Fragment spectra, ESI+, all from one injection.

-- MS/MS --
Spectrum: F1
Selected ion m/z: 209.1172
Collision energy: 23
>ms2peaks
1) [79.0374, 4]
2) [135.0804, 89] C9H11O+ (loss of C3H6O2)
3) [206.9309, 6]
4) [209.1171, 100] C12H17O3+ precursor
Annotation: Ion C12H17O3+, likely [M+H]+ of C12H16O3; structure open. tR 1388 s.

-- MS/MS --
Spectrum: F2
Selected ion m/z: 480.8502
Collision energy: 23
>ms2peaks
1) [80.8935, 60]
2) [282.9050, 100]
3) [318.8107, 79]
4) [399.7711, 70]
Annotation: Likely inorganic or metal-containing ion. tR 1387 s.

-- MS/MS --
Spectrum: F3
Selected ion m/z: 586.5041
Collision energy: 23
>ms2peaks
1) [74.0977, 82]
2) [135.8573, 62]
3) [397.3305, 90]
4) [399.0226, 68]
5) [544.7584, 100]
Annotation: Best ion formula, uncertain: C34H68NO6+. This scan alone may not settle the call. Much of the strong signal is not assigned to this ion. tR 1387 s.

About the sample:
Sample origin: Homo sapiens
Mass spectrometer: Thermo Orbitrap Exploris 240
Time: 72 hours post infection
Material: cultured fibroblast cells
Strain: HFF-hTERT fibroblasts
Treatment: HCMV infection (TB40/E-GFP)
Sample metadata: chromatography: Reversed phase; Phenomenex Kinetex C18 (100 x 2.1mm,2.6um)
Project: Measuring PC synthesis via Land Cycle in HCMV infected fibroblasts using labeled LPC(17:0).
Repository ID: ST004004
